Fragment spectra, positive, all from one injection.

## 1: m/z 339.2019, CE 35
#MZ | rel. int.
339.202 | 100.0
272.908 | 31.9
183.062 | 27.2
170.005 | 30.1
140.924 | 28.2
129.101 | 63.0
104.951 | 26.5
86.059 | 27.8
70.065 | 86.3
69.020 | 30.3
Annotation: Ion C16H27N4O4+, likely [M+H]+ of C16H26N4O4; structure open. This scan alone may not settle the call. (p = 0.87). Elutes at 8.9 min.
Annotated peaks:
- 339.202 C16H27N4O4+ precursor
- 183.062 C7H9N3O3+•
- 170.005 C4H2N4O4+•
- 129.101 C6H13N2O+
- 86.059 C4H8NO+
- 70.065 C4H8N+

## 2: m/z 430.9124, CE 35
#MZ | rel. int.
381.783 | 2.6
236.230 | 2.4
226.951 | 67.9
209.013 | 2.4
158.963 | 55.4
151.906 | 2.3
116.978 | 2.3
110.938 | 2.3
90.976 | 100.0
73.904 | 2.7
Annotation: Likely salt cluster ion: C6H6O12Na7+. (p = 0.84). Elutes at 8.9 min.

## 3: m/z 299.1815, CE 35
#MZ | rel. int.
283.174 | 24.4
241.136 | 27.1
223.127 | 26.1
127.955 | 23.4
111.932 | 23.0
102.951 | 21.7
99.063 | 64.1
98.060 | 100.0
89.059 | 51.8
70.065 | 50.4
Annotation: The ion is C12H23N6O3+. This scan alone may not settle the call. Much of the strong signal is not assigned to this ion. Elutes at 8.9 min.

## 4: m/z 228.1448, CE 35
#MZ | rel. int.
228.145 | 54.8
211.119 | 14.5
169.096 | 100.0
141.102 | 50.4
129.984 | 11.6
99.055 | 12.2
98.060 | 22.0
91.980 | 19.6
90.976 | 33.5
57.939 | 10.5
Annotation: Best ion formula, uncertain: C9H18N5O2+. (p = 0.66). Elutes at 8.9 min.
Annotated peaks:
- 228.145 C9H18N5O2+ precursor
- 211.119 C9H15N4O2+ loss of NH3
- 169.096 C8H13N2O2+ loss of CH5N3
- 141.102 C7H13N2O+ loss of C2H5N3O
- 99.055 C4H7N2O+ loss of C5H11N3O
- 98.060 C5H8NO+ loss of C4H10N4O

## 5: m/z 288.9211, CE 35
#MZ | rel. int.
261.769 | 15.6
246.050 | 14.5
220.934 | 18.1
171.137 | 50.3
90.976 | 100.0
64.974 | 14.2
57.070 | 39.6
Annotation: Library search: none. No formula scored well. Elutes at 8.9 min.

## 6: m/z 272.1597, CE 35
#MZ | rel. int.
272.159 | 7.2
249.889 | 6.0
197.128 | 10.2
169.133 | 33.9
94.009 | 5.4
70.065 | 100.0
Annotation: Likely Pro-Val-Gly, CC(C)C(NC(=O)C1CCCN1)C(=O)NCC(=O)O or a close isomer (C12H21N3O4, [M+H]+). (p = 0.80). Elutes at 8.9 min.
Annotated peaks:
- 272.159 C12H22N3O4+ precursor
- 197.128 C10H17N2O2+ loss of C2H5NO2
- 169.133 C9H17N2O+ loss of C3H5NO3
- 70.065 C4H8N+
Chance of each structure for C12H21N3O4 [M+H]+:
- 0.80 Pro-Val-Gly, CC(C)C(NC(=O)C1CCCN1)C(=O)NCC(=O)O
- 0.20 not listed

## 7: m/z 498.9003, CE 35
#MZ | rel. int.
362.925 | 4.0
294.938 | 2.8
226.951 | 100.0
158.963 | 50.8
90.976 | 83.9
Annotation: Likely salt cluster ion: C7H3O10F6Na6+. (p = 0.96). Elutes at 8.9 min.

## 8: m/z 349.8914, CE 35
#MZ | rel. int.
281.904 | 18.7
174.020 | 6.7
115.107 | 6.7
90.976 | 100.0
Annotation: Likely inorganic or metal-containing ion. (p = 0.65). Elutes at 8.9 min.

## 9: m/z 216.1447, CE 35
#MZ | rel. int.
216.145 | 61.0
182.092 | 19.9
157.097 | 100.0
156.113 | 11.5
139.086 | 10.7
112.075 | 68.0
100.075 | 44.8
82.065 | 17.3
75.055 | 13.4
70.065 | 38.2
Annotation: Likely NC(=O)CNC(=O)CCCCN=C(N)N (C8H17N5O2, [M+H]+). Likely class: Carboxylic acids and derivatives. (p = 0.71). Elutes at 8.9 min.
Annotated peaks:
- 216.145 C8H18N5O2+ precursor
- 157.097 C7H13N2O2+ (*CCCCC(=O)NCC(N)=O)
- 156.113 C7H14N3O+ loss of CH4N2O
- 139.086 C7H11N2O+ loss of CH7N3O
- 112.075 C6H10NO+ loss of C2H8N4O
- 100.075 C5H10NO+ loss of C3H8N4O
- 82.065 C5H8N+ loss of C3H10N4O2
- 75.055 C2H7N2O+ loss of C6H11N3O
- 70.065 C4H8N+ loss of C4H10N4O2
Chance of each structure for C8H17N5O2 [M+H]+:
- 0.71 NC(=O)CNC(=O)CCCCN=C(N)N
- 0.05 NCC(=O)NC(C=O)CCCN=C(N)N
- 0.24 not listed

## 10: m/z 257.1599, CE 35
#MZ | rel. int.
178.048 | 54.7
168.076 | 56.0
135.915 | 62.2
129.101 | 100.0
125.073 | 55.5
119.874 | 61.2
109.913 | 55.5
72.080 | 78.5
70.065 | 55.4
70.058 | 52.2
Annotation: The ion is C11H21N4O3+. This scan alone may not settle the call. Much of the strong signal is not assigned to this ion. Elutes at 8.9 min.

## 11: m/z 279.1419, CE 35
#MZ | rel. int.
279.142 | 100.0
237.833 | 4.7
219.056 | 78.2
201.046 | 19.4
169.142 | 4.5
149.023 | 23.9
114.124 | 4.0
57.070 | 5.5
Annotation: The ion is C11H20N4NaO3+. This ion alone may not settle the call. The spectrum may be mixed. Elutes at 8.9 min.

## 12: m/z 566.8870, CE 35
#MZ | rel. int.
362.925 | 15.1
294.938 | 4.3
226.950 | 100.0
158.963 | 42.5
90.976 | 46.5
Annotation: Likely inorganic or metal-containing ion. (p = 0.80). Elutes at 9.0 min.

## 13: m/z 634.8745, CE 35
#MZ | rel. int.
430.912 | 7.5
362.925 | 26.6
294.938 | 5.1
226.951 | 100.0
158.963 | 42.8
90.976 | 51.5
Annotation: Likely inorganic or metal-containing ion. (p = 0.80). Elutes at 9.0 min.

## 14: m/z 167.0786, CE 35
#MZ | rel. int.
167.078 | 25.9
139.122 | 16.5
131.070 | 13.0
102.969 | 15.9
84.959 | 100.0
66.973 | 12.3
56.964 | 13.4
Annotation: Likely inorganic or metal-containing ion. (p = 0.80). Elutes at 9.0 min.

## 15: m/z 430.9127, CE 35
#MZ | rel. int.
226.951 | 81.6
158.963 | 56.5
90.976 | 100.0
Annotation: Likely salt cluster ion: C6H6O12Na7+. (p = 0.84). Elutes at 9.0 min.

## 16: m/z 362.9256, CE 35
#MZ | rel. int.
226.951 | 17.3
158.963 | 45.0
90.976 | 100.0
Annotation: Likely inorganic or metal-containing ion. (p = 0.80). Elutes at 9.0 min.

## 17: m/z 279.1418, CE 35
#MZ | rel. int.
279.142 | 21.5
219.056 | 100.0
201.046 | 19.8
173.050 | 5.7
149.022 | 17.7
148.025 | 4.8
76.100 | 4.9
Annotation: The ion is C11H20N4NaO3+. This ion alone may not settle the call. The spectrum may be mixed. Elutes at 9.0 min.

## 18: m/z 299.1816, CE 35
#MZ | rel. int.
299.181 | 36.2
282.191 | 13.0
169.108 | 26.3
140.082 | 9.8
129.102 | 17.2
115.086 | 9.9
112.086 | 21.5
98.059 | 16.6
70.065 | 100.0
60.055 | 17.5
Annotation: Ion C12H23N6O3+, likely [M+H]+ of C12H22N6O3; structure open. Likely class: Carboxylic acids and derivatives. This scan alone may not settle the call. (p = 0.86) The spectrum may be mixed. Elutes at 9.0 min.
Annotated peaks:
- 299.181 C12H23N6O3+ precursor
- 169.108 C7H13N4O+ loss of C5H10N2O2
- 140.082 C6H10N3O+ loss of C6H13N3O2
- 129.102 C6H13N2O+ loss of C6H10N4O2
- 115.086 C5H11N2O+ loss of C7H12N4O2
- 112.086 C5H10N3+ loss of C7H13N3O3
- 98.059 C5H8NO+
- 70.065 C4H8N+
Chance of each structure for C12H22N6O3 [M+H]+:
- 0.07 NC(=O)C(CCCN=C(N)N)NC(=O)CN1CCCC1=O (in silico)
- 0.04 NC(=O)C(CCCN=C(N)N)NC(=O)C1CCCN1C=O (in silico)
- 0.89 not listed

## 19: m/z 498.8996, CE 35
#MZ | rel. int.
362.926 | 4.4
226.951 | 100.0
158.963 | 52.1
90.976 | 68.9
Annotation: Likely salt cluster ion: C7H3O10F6Na6+. (p = 0.96). Elutes at 9.0 min.

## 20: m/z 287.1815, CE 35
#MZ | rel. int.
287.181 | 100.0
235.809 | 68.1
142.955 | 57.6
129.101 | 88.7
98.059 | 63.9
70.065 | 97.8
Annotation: Ion C11H23N6O3+, likely [M+H]+ of C11H22N6O3; structure open. This scan alone may not settle the call. (p = 0.92). Elutes at 9.0 min.
Annotated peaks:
- 287.181 C11H23N6O3+ precursor
- 129.101 C6H13N2O+ loss of C5H10N4O2
- 98.059 C5H8NO+ loss of C6H15N5O2
- 70.065 C4H8N+

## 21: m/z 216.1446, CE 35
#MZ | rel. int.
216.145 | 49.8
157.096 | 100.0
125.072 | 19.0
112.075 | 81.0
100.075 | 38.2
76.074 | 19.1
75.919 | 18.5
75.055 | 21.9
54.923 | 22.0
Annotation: Ion C8H18N5O2+, likely [M+H]+ of C8H17N5O2; structure open. (p = 0.74). Elutes at 9.0 min.
Annotated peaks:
- 216.145 C8H18N5O2+ precursor
- 157.096 C7H13N2O2+ loss of CH5N3
- 112.075 C6H10NO+ loss of C2H8N4O
- 100.075 C5H10NO+ loss of C3H8N4O
- 75.055 C2H7N2O+ loss of C6H11N3O

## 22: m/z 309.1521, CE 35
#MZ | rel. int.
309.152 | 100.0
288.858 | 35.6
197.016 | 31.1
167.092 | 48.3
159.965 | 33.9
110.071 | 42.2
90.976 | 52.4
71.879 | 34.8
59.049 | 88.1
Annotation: Best ion formula, uncertain: C12H22N4NaO4+. This scan alone may not settle the call. The spectrum may be mixed. Elutes at 9.0 min.

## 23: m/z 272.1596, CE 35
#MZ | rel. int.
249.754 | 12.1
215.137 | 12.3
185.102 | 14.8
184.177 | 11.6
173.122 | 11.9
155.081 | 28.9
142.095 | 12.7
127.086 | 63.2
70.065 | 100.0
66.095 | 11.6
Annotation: [M+H]+ of C12H21N3O4; a weak lead is Gly-Pro-Val, CC(C)C(NC(=O)C1CCCN1C(=O)CN)C(=O)O or something close to it. (p = 0.53). Elutes at 9.0 min.
Annotated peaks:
- 215.137 C10H19N2O3+ loss of C2H3NO
- 155.081 C7H11N2O2+ loss of C5H11NO2
- 127.086 C6H11N2O+ loss of C6H11NO3
- 70.065 C4H8N+
Chance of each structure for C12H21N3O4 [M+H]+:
- 0.53 Gly-Pro-Val, CC(C)C(NC(=O)C1CCCN1C(=O)CN)C(=O)O
- 0.47 not listed

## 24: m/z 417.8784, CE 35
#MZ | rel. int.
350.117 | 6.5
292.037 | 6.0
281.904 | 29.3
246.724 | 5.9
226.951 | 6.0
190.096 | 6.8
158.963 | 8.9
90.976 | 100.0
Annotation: Likely inorganic or metal-containing ion. This scan alone may not settle the call. (p = 0.78). Elutes at 9.0 min.

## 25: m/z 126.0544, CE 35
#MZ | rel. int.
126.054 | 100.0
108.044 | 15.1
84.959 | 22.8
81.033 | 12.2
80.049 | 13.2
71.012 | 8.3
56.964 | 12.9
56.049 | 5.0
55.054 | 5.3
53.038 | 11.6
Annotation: Ion C6H8NO2+, likely [M+H]+ of C6H7NO2; structure open. (p = 0.77). Elutes at 9.0 min.
Annotated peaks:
- 126.054 C6H8NO2+ precursor
- 108.044 C6H6NO+ loss of H2O
- 81.033 C5H5O+ loss of CH3NO
- 80.049 C5H6N+ loss of CH2O2
- 71.012 C3H3O2+ loss of C3H5N
- 56.049 C3H6N+ loss of C3H2O2
- 55.054 C4H7+ loss of C2HNO2
- 53.038 C4H5+ loss of C2H3NO2
Chance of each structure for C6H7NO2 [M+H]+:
- 0.05 2-methyl-4H-1,4-oxazepin-5-one, CC1=CNC(=O)C=CO1
- 0.04 5-hydroxy-2-methyl-3H-pyridin-4-one, CC1=NC=C(O)C(=O)C1
- 0.03 5-hydroxy-6-methyl-3H-pyridin-4-one, CC1=C(O)C(=O)CC=N1
- 0.88 not listed

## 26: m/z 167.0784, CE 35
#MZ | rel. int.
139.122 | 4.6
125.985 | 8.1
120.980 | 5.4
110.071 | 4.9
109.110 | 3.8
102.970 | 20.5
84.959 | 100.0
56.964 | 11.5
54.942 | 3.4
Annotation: Likely inorganic or metal-containing ion. (p = 0.80) The spectrum may be mixed. Elutes at 9.1 min.

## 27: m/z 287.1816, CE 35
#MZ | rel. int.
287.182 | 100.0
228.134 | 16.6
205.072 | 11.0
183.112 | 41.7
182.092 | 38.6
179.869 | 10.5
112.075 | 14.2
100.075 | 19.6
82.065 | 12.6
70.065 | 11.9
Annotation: Best ion formula, uncertain: C11H23N6O3+. (p = 0.53). Elutes at 9.1 min.
Annotated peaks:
- 287.182 C11H23N6O3+ precursor
- 183.112 C9H15N2O2+ loss of C2H8N4O
- 182.092 C8H12N3O2+ loss of C3H11N3O
- 112.075 C6H10NO+ loss of C5H13N5O2
- 100.075 C5H10NO+ loss of C6H13N5O2
- 82.065 C5H8N+
- 70.065 C4H8N+

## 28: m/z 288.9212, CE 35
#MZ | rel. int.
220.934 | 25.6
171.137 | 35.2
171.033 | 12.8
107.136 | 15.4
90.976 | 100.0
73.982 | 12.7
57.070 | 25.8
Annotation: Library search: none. No formula scored well. Elutes at 9.1 min.

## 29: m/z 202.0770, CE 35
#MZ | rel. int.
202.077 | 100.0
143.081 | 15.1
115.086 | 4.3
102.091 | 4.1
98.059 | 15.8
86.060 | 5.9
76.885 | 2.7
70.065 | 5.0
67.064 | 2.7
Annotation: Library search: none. No formula scored well. Elutes at 9.1 min.

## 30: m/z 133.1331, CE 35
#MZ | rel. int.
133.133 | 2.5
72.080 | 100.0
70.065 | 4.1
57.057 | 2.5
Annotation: Ion C6H17N2O+, likely [M+H]+ of C6H16N2O; structure open. Likely class: Organonitrogen compounds. (p = 0.87). Elutes at 9.1 min.
Annotated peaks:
- 133.133 C6H17N2O+ precursor
- 72.080 C4H10N+ loss of C2H7NO
- 70.065 C4H8N+ loss of C2H9NO
Chance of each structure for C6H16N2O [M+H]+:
- 0.06 2-(dimethylamino)-N,N-dimethylethanamine oxide, CN(C)CC[N+](C)(C)[O-] (in silico)
- 0.05 2-[2-(dimethylamino)ethoxy]ethanamine, CN(C)CCOCCN
- 0.89 not listed

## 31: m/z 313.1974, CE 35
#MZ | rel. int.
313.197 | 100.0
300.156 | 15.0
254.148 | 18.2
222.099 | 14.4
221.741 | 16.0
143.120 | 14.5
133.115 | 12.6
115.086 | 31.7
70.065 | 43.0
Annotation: Ion C13H25N6O3+, likely [M+H]+ of C13H24N6O3; structure open. This scan alone may not settle the call. (p = 0.89). Elutes at 9.1 min.
Annotated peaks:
- 313.197 C13H25N6O3+ precursor
- 254.148 C12H20N3O3+ loss of CH5N3
- 222.099 C11H14N2O3+•
- 115.086 C5H11N2O+ loss of C8H14N4O2
- 70.065 C4H8N+
Chance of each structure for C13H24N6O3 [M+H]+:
- 0.17 NC(=O)C1CCCN1C(=O)CNC(=O)CCCCN=C(N)N (in silico)
- 0.83 not listed

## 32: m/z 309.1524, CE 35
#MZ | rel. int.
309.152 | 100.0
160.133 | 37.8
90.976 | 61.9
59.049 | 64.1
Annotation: Ion C12H22N4NaO4+, likely [M+Na]+ of C12H22N4O4; structure open. This scan alone may not settle the call. (p = 0.79) The spectrum may be mixed. Elutes at 9.1 min.
Annotated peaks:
- 309.152 C12H22N4NaO4+ precursor
- 160.133 C8H18NO2+ loss of C4H4N3NaO2
- 59.049 C3H7O+

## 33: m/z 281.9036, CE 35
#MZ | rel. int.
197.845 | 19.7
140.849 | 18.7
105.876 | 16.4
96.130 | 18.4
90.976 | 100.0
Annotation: Likely inorganic or metal-containing ion. (p = 0.65). Elutes at 9.1 min.

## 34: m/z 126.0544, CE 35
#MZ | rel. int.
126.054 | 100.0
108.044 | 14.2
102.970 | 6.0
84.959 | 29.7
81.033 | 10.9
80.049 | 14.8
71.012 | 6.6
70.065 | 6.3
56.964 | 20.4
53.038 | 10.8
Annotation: Ion C6H8NO2+, likely [M+H]+ of C6H7NO2; structure open. (p = 0.76). Elutes at 9.1 min.
Annotated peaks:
- 126.054 C6H8NO2+ precursor
- 108.044 C6H6NO+ loss of H2O
- 81.033 C5H5O+ loss of CH3NO
- 80.049 C5H6N+ loss of CH2O2
- 71.012 C3H3O2+ loss of C3H5N
- 70.065 C4H8N+ loss of C2O2
- 53.038 C4H5+ loss of C2H3NO2
Chance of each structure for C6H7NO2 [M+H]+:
- 0.05 2-methyl-4H-1,4-oxazepin-5-one, CC1=CNC(=O)C=CO1
- 0.04 5-hydroxy-2-methyl-3H-pyridin-4-one, CC1=NC=C(O)C(=O)C1
- 0.03 5-hydroxy-6-methyl-3H-pyridin-4-one, CC1=C(O)C(=O)CC=N1
- 0.88 not listed

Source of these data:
Organism or sample type: Homo sapiens
Mass spectrometer: Obitrap ID-X Tribrid
Material: tibial bone
Decomposition stage: Skeletonised
Time: 834 days post-mortem
Clinical group: deceased body donor
Method: HILIC, positive ESI, metabolomics
Title: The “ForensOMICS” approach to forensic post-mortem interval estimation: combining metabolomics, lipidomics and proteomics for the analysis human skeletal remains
